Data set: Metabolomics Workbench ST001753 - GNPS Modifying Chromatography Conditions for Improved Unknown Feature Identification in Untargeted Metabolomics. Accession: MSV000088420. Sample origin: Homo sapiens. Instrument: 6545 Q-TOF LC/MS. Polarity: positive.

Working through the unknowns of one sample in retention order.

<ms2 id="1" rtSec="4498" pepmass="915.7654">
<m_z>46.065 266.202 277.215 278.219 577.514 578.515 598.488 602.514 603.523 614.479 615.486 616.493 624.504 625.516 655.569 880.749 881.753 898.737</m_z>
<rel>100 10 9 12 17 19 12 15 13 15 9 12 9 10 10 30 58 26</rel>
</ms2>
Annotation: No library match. No confident formula. Mass differences fit NH3 to 898.737. Small ions: 46.065 C2H8N+.

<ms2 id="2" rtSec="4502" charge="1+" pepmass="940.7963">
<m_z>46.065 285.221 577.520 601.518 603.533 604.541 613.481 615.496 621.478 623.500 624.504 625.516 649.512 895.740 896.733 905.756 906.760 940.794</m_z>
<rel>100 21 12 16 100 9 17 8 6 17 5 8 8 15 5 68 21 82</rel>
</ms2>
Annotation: Best ion formula, uncertain: C59H106NO7+.
Annotated peaks: 940.794: C59H106NO7+ (precursor); 905.756: C59H101O6+; 896.733: C56H98NO7+; 895.740: C57H99O7+; 625.516: C41H69O4+; 623.500: C41H67O4+; 615.496: C39H67O5+; 613.481: C39H65O5+; 603.533: C39H71O4+; 601.518: C39H69O4+; 285.221: C20H29O+

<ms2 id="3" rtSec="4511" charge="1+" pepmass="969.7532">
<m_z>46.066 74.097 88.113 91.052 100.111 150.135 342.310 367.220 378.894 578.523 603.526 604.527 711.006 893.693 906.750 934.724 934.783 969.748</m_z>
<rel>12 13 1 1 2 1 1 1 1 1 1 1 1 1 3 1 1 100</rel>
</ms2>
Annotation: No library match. No confident formula. Small ions: 100.111 C6H14N+, 74.097 C4H12N+, 46.066 C2H8N+.

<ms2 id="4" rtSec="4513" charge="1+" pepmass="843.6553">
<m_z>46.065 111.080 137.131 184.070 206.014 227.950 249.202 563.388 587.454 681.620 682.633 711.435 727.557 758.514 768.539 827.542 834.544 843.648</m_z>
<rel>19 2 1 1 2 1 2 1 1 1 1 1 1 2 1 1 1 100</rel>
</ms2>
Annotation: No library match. No confident formula. Small ions: 111.080 C7H11O+, 46.065 C2H8N+.

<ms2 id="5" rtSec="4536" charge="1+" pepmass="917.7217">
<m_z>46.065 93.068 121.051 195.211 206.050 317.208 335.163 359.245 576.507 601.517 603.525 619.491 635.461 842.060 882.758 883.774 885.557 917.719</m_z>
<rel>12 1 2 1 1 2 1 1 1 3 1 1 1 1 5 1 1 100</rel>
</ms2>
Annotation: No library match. No confident formula. Small ions: 121.051 C5H5N4+, 46.065 C2H8N+.

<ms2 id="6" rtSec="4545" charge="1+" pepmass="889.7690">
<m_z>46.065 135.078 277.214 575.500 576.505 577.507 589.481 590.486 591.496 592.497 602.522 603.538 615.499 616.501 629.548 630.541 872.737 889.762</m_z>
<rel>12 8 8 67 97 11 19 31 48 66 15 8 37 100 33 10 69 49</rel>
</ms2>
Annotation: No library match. No confident formula. Small ions: 46.065 C2H8N+.

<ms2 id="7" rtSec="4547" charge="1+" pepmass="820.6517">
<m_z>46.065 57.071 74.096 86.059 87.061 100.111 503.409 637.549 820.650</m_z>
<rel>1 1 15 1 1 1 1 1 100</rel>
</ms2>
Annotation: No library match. No confident formula. Small ions: 74.096 C4H12N+, 46.065 C2H8N+.

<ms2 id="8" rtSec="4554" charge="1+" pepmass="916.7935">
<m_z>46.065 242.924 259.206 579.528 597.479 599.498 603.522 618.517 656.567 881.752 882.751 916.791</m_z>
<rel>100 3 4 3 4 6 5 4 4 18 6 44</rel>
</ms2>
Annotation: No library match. No confident formula. Mass differences fit H2O + NH3 to 881.752. Small ions: 46.065 C2H8N+.

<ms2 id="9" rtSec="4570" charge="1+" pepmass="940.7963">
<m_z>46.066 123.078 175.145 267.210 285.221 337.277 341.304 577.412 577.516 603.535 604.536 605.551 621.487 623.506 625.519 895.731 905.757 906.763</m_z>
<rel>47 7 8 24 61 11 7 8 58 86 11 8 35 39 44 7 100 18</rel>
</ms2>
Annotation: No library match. No confident formula. Mass differences fit H2O + NH3 to 905.757. Small ions: 46.066 C2H8N+.

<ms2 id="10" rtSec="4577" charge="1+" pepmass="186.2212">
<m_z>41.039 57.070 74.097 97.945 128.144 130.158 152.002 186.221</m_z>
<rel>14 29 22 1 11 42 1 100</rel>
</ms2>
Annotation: The ion is C12H28N+. Likely class: Organonitrogen compounds.
Annotated peaks: 186.221: C12H28N+ (precursor); 74.097: C4H12N+; 57.070: C4H9+; 41.039: C3H5+

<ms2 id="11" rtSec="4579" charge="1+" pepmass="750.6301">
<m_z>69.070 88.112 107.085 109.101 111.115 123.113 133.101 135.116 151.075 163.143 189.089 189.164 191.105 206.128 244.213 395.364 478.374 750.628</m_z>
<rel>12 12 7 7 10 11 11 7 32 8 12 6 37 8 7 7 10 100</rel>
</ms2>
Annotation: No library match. No confident formula. Small ions: 163.143 C7H19N2O2+, 151.075 C9H11O2+, 133.101 C10H13+, 109.101 C8H13+, 107.085 C8H11+, 88.112 C5H14N+, 69.070 C5H9+.

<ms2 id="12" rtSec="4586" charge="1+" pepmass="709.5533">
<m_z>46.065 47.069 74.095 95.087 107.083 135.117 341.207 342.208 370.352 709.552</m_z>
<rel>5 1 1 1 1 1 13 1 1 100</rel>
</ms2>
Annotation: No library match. No confident formula. Small ions: 135.117 C10H15+, 46.065 C2H8N+.

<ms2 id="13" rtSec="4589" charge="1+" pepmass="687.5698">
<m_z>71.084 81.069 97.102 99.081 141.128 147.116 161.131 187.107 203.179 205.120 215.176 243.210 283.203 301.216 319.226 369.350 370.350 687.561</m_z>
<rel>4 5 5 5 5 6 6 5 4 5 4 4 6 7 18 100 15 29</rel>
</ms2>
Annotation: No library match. No confident formula. Small ions: 141.128 C9H17O+, 99.081 C6H11O+.

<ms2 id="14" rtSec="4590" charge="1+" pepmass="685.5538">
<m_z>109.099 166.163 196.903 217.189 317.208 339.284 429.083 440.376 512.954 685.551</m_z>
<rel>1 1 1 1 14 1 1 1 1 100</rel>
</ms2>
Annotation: Tentatively the lipid CE 18:3;O (C45H74O3, [M+Na]+).
Annotated peaks: 685.551: C45H74NaO3+ (precursor); 317.208: C18H30NaO3+

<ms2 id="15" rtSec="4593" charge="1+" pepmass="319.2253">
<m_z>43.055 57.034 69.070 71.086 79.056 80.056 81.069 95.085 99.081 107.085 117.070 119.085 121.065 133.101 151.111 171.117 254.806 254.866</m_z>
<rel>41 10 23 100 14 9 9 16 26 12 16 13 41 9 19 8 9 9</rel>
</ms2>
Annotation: Best ion formula, uncertain: C20H31O3+.
Annotated peaks: 171.117: C13H15+; 151.111: C10H15O+; 133.101: C10H13+; 121.065: C8H9O+; 119.085: C9H11+; 117.070: C9H9+; 107.085: C8H11+; 99.081: C6H11O+; 95.085: C7H11+; 81.069: C6H9+; 71.086: C5H11+; 69.070: C5H9+; 57.034: C3H5O+; 43.055: C3H7+

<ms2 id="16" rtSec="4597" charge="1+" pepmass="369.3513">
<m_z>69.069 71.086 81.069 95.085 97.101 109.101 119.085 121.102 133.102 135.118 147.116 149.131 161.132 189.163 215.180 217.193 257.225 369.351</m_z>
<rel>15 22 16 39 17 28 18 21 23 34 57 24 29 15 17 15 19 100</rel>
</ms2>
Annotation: Tentatively 5-beta-cholestan-3-beta,6-beta-diol, CC(C)CCCC(C)C1CCC2C3CC(O)C4CC(O)CCC4(C)C3CCC12C or a related isomer (C27H48O2, [M+H-2H2O]+). Likely class: Steroids and steroid derivatives.
Annotated peaks: 369.351: C27H45+ (precursor); 257.225: C19H29+; 189.163: C14H21+; 161.132: C12H17+; 149.131: C11H17+; 147.116: C11H15+; 133.102: C10H13+; 121.102: C9H13+; 119.085: C9H11+; 109.101: C8H13+; 97.101: C7H13+; 95.085: C7H11+; 81.069: C6H9+; 71.086: C5H11+; 69.069: C5H9+

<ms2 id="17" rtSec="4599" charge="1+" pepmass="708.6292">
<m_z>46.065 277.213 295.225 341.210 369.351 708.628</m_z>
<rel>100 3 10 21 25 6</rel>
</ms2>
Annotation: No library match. Candidate ion formulas, none certain: C47H82NO3+, score 0.89. If C47H82NO3+: main product ions: 369.351 C27H45+, 341.210 C22H29O3+, 295.225 C18H31O3+.

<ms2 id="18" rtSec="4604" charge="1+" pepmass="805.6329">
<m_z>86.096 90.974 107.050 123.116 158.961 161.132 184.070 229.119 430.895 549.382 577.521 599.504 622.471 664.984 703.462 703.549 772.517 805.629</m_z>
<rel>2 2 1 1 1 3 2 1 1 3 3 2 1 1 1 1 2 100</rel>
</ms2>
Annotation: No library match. No confident formula. Small ions: 161.132 C12H17+, 123.116 C9H15+, 107.050 C7H7O+, 86.096 C5H12N+. Often a marker: 86.096 (leucine or isoleucine immonium); isomers are possible.

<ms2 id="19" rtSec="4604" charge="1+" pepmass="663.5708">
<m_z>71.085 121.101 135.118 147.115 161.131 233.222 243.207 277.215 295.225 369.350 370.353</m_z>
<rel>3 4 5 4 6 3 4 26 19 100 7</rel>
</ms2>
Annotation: Likely formula C45H74O3 ([M+H]+, ion C45H75O3+). Likely class: Steroids and steroid derivatives.
Annotated peaks: 369.350: C27H45+; 295.225: C18H31O3+; 277.215: C18H29O2+; 161.131: C12H17+
Possible structures for C45H74O3 [M+H]+ (probability): CCCCCc1oc(CCCCCCC(=O)OC2CCC3(C)C(=CCC4C3CCC3(C)C(C(C)CCCC(C)C)CCC43)C2)c(C)c1C 14%; none of these 86%

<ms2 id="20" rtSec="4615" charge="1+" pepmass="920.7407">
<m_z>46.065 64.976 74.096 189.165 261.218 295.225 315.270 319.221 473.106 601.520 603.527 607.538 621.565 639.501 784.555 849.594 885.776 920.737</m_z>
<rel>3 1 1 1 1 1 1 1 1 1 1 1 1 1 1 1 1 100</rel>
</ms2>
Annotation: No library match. No confident formula. Small ions: 74.096 C4H12N+, 46.065 C2H8N+.

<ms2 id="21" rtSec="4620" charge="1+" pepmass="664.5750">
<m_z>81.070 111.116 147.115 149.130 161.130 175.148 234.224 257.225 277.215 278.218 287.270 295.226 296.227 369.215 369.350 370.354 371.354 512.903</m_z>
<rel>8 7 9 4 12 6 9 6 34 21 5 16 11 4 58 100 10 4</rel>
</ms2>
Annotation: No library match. No confident formula. Small ions: 111.116 C8H15+, 81.070 C6H9+.

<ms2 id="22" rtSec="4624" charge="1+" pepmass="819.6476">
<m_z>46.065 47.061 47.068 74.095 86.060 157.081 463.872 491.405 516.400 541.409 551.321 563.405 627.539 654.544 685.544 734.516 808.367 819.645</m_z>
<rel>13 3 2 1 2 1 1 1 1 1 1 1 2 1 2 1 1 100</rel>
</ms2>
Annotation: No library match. No confident formula. Small ions: 86.060 C4H8NO+, 46.065 C2H8N+.

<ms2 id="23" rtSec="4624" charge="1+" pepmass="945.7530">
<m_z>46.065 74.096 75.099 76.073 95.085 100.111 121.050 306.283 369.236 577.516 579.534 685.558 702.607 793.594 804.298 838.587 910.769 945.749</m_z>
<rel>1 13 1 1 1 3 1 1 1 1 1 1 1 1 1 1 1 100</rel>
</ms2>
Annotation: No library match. No confident formula. Small ions: 95.085 C7H11+, 74.096 C4H12N+, 46.065 C2H8N+.

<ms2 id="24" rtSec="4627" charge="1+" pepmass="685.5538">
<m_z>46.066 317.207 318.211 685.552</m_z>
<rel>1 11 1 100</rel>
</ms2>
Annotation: Probably CE 18:3;O, C45H74O3, as [M+Na]+.
Annotated peaks: 685.552: C45H74NaO3+ (precursor); 317.207: C18H30NaO3+

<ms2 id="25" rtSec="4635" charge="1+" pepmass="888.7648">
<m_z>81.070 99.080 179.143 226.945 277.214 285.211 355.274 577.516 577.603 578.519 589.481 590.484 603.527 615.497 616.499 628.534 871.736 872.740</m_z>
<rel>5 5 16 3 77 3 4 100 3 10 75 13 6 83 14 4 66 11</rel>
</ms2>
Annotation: Likely formula C55H98O7 ([M+NH4]+, ion C55H102NO7+). Likely class: Glycerolipids.
Annotated peaks: 871.736: C55H99O7+; 615.497: C39H67O5+; 589.481: C37H65O5+; 577.516: C37H69O4+; 179.143: C12H19O+; 99.080: C6H11O+; 81.070: C6H9+
